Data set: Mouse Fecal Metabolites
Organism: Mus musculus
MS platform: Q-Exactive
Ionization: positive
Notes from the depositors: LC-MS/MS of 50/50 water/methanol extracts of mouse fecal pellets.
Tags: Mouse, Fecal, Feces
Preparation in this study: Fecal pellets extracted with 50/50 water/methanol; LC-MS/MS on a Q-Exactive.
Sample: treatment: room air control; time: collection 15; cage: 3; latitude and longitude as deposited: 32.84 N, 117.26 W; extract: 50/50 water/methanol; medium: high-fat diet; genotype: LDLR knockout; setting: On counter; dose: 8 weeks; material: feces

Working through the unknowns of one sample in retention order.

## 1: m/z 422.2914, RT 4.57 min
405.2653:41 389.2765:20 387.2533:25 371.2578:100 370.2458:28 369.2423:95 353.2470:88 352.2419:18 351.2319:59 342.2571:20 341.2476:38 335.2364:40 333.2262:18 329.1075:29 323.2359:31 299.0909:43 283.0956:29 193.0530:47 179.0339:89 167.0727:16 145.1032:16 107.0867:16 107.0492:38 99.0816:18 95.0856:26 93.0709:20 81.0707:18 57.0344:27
Ion formula probably C24H40NO5+.

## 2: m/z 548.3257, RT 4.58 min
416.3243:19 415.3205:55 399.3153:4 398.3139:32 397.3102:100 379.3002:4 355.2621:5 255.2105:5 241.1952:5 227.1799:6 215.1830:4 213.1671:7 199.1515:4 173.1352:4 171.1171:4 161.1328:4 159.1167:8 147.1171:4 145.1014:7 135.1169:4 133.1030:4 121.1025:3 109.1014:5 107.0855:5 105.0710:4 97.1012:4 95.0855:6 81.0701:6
Likely formula C27H46O8S ([M+NH4]+, ion C27H50NO8S+).

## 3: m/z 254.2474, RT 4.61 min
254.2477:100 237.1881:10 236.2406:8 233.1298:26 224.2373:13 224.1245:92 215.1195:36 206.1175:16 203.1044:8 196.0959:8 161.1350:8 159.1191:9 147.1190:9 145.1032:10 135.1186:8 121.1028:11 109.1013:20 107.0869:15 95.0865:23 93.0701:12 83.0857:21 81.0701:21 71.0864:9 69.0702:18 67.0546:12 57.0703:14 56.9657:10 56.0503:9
Ion formula C16H32NO+; adduct and structure open. A better scan would help confirm this.

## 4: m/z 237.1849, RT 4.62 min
237.1846:64[precursor] 221.1561:8 219.1784:18 219.1413:16 201.1669:9 181.1239:7 177.1652:8 177.1295:14 159.1183:7 137.1336:13[C10H17+] 137.0977:6 135.1187:24 123.1185:22 122.1056:6 121.1028:31 119.0866:6[C9H11+] 109.1012:100[C8H13+] 107.0857:34[C8H11+] 107.0505:20 105.0710:8[C8H9+] 95.0855:98[C7H11+] 93.0705:9[C7H9+] 83.0862:7[C6H11+] 81.0701:44[C6H9+] 79.0549:6[C6H7+] 69.0707:18[C5H9+] 67.0551:19[C5H7+] 57.0707:17[C4H9+]
Likely formula C15H24O2 ([M+H]+, ion C15H25O2+).

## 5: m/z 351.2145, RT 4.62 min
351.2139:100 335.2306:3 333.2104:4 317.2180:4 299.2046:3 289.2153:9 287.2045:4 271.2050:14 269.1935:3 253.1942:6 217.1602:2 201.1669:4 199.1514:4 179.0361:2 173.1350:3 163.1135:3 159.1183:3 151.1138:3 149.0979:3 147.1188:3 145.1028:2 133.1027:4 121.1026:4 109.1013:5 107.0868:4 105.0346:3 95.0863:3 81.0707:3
Ion formula C20H31O5+; adduct and structure open. A better scan would help confirm this.

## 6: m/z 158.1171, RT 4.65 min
158.1174:17[precursor] 153.9559:14 149.9863:5 146.9613:27 135.9455:18 131.9743:12 130.1230:8[C7H16NO+ loss of CO] 128.9509:35 125.9611:8 125.0041:15 113.9650:7 113.1154:8 112.1121:100[C7H14N+ loss of CH2O2] 112.0757:13[C6H10NO+ loss of C2H6O] 107.9515:6 106.9931:6 102.0551:18[C4H8NO2+ loss of C4H8] 97.0085:6 90.9477:9 88.9692:5 86.0964:40[C5H12N+ loss of C3H4O2] 84.0813:4[C5H10N+ loss of C3H6O2] 72.9380:6 72.0816:6[C4H10N+ loss of C4H6O2] 70.0653:8[C4H8N+ loss of C4H8O2] 69.0702:20[C5H9+ loss of C3H7NO2] 56.0499:22[C3H6N+] 55.9348:30
Likely formula C8H15NO2 ([M+H]+, ion C8H16NO2+).

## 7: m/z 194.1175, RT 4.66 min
194.1178:100[precursor] 167.1454:5 161.0615:1 151.1504:3 149.9628:3 149.1326:8 139.0773:4 136.0494:5 135.1188:4 135.0815:1 135.0442:56[C8H7O2+ loss of C3H9N] 133.1032:3 125.0977:4 121.1022:1 113.9650:4 111.0817:5 111.0742:1 109.1012:12[C8H13+ loss of C3H3NO2] 107.0867:4 107.0500:3[C7H7O+ loss of C4H9NO] 105.0710:3[C8H9+ loss of C3H7NO2] 95.0865:8[C7H11+ loss of C4H5NO2] 93.0708:5[C7H9+] 81.0705:3[C6H9+] 69.0707:1 67.0547:2 58.0656:18[C3H8N+] 57.0703:10[C4H9+]
Likely formula C11H16NO2 ([M]+, ion C11H16NO2+).
Candidates for C11H16NO2 [M]+, with the chance of each: (4-carboxyphenyl)methyl-trimethylazanium, C[N+](C)(C)Cc1ccc(C(=O)O)cc1, p=46%; something else, p=54%

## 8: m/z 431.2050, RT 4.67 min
415.2703:4 413.3136:1 373.2738:6 355.2625:4 297.1323:4 279.1266:1 173.1350:1 161.1342:1 159.1169:2 151.0755:2 145.1031:1 137.0460:14 135.1182:1 134.0684:10 133.0650:100[C9H9O+] 129.0548:3 123.0805:2 121.1027:1 119.0855:2 111.0442:4 109.1012:2 107.0855:3 105.0698:2 95.0854:2 83.0493:2 81.0700:2 81.0336:3 69.0338:3
Ion formula probably C24H31O7+. A better scan would help confirm this.

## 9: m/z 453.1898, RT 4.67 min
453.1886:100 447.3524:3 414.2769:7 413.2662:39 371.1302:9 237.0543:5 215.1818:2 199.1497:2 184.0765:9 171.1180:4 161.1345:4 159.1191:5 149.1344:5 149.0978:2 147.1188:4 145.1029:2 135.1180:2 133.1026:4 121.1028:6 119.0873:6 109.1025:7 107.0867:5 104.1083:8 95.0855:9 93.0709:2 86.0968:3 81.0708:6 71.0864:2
Ion formula probably C24H30NaO7+. Another ion of the same compound would help confirm this.

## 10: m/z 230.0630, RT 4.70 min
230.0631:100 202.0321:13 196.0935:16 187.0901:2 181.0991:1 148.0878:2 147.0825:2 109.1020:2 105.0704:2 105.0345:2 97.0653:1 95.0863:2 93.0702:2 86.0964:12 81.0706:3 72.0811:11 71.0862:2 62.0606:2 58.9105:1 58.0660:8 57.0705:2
Ion formula probably C13H12NOS+. A better scan would help confirm this.

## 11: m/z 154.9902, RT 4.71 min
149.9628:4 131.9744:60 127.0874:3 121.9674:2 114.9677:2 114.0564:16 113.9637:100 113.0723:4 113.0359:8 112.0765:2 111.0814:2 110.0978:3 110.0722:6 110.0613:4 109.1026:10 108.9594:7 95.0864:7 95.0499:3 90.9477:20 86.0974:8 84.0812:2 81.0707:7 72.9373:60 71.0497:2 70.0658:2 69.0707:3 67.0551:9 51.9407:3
Likely inorganic or metal-containing ion.

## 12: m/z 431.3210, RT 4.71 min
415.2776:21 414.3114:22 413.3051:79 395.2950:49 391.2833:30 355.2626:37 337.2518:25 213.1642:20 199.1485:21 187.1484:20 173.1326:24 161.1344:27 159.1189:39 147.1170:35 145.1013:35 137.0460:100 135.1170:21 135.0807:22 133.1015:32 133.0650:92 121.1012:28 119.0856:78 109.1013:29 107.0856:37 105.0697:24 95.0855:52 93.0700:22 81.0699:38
Low-mass fragments fit 173.1326 C13H17+, 147.1170 C11H15+, 145.1013 C11H13+, 135.1170 C10H15+, 133.1015 C10H13+, 121.1012 C9H13+, 119.0856 C9H11+, 109.1013 C8H13+, 107.0856 C8H11+, 105.0697 C8H9+, 95.0855 C7H11+, 93.0700 C7H9+, 81.0699 C6H9+. Formula: undetermined. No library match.

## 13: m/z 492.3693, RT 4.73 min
475.3693:4 474.3582:20[C29H48NO4+ loss of H2O] 457.3515:28 456.3475:69[C29H46NO3+ loss of 2 H2O] 339.2742:12 321.2618:8[C17H37O5+] 215.1826:9 200.1312:10 184.0752:5[C12H10NO+] 179.0723:4 175.1506:4 173.1342:5 165.0931:5 161.1338:4 159.1185:4 149.0979:5 147.1178:7[C11H15+] 135.1187:11 126.0231:4 121.1027:10 118.0864:24[C5H12NO2+] 109.1024:12[C8H13+] 107.0866:8[C8H11+] 105.0711:10 100.0757:100[C5H10NO+] 95.0866:12[C7H11+] 93.0706:5[C7H9+] 81.0707:12[C6H9+]
Likely Val-DCA, CC(C)C(NC(=O)CCC(C)C1CCC2C3CCC4CC(O)CCC4(C)C3CC(O)C12C)C(=O)O or a close isomer (C29H49NO5, [M+H]+). Likely class: Steroids and steroid derivatives.

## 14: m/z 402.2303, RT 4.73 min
402.2303:22[precursor] 369.2500:7 367.3015:10 278.2195:18 277.2155:100[C18H29O2+] 259.2094:7[C15H31OS+] 249.2249:9 175.1486:12[C13H19+] 161.1347:8 159.1169:10[C12H15+] 149.1327:12[C11H17+] 147.1191:10 135.1186:24 133.1016:14[C10H13+] 126.0221:59[C2H8NO3S+] 121.1012:32[C9H13+] 119.0870:7 109.1013:19[C8H13+] 107.0868:16 105.0711:7 97.1022:8[C7H13+] 95.0856:25[C7H11+] 93.0709:19[C7H9+] 83.0856:10[C6H11+] 81.0700:27[C6H9+] 79.0552:8[C6H7+] 69.0708:8[C5H9+] 67.0546:19[C5H7+]
A weak lead: FA 18:3;O amide of taurine, C20H35NO5S, [M+H]+.

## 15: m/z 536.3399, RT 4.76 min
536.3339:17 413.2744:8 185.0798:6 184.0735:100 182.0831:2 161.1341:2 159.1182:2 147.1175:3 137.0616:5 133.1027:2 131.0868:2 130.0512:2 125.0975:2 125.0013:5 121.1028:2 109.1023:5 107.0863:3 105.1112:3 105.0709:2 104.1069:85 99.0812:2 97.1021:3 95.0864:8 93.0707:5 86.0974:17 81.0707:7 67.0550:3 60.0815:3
Low-mass fragments fit 109.1023 C8H13+, 104.1069 C5H14NO+, 95.0864 C7H11+, 93.0707 C7H9+, 86.0974 C5H12N+, 81.0707 C6H9+. Formula: undetermined. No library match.

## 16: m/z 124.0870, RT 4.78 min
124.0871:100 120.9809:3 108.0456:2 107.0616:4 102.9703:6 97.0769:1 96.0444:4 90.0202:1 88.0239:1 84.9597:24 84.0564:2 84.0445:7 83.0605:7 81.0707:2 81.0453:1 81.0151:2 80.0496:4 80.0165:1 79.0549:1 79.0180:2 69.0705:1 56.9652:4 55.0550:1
Ion formula probably C6H10N3+. Another ion of the same compound would help confirm this.

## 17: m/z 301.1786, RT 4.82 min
301.1795:100[precursor] 257.1897:16[C18H25O+ loss of CO2] 256.1776:11 255.2100:5 255.1739:47[C18H23O+ loss of CH2O2] 239.1794:4[C18H23+ loss of CH2O3] 213.1642:4[C16H21+ loss of C3H4O3] 211.1482:4[C16H19+ loss of C3H6O3] 173.1324:6[C13H17+] 173.0962:6[C12H13O+] 159.0805:4[C11H11O+] 147.1170:8[C11H15+] 147.0806:4[C10H11O+] 143.0855:9[C11H11+] 135.1169:4[C10H15+] 133.1013:10[C10H13+] 133.0647:5[C9H9O+] 132.0890:8 131.0857:62[C10H11+] 123.1170:5[C9H15+] 123.0804:4[C8H11O+] 117.0699:5[C9H9+] 110.1045:5 109.1012:43[C8H13+] 107.0856:4[C8H11+] 95.0855:11[C7H11+] 81.0700:6[C6H9+] 67.0545:4[C5H7+]
[M+H]+ of C19H24O3; a weak lead is Angustanoic acid G, CC(=O)c1ccc2c(c1)CCC1C(C)(C(=O)O)CCCC21C or something close to it.
Candidates for C19H24O3 [M+H]+, with the chance of each: Angustanoic acid G, CC(=O)c1ccc2c(c1)CCC1C(C)(C(=O)O)CCCC21C, p=34%; something else, p=66%

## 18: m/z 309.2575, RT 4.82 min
309.2568:100[precursor] 227.1795:8[C17H23+ loss of C6H10] 215.1795:9[C16H23+ loss of C7H10] 213.1637:7[C16H21+ loss of C7H12] 201.1640:10[C15H21+] 199.1482:9[C15H19+] 187.1482:2[C14H19+] 163.1480:2[C12H19+] 161.1324:7[C12H17+] 159.1167:6[C12H15+] 150.1359:3 149.1325:21[C11H17+] 147.1168:8[C11H15+] 146.1046:6 145.1013:53[C11H13+] 135.1168:3[C10H15+] 133.1014:3[C10H13+] 131.0856:2[C10H11+] 121.1013:4[C9H13+] 119.0856:3[C9H11+] 109.1012:5[C8H13+] 107.0855:8[C8H11+] 105.0698:4[C8H9+] 95.0855:6[C7H11+] 93.0699:5[C7H9+] 83.0856:3[C6H11+] 81.0700:7[C6H9+] 67.0545:3[C5H7+]
Ion formula probably C23H33+. May be an in-source fragment.

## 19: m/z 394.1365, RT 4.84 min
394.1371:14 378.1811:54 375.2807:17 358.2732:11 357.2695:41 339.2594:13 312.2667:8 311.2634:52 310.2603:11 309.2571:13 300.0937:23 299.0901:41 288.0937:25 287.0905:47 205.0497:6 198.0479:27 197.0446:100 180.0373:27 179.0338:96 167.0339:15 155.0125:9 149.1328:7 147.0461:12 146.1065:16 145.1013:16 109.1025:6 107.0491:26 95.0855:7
Ion formula C23H21O6+; adduct and structure open. What was isolated is the M+1 isotope of that ion.
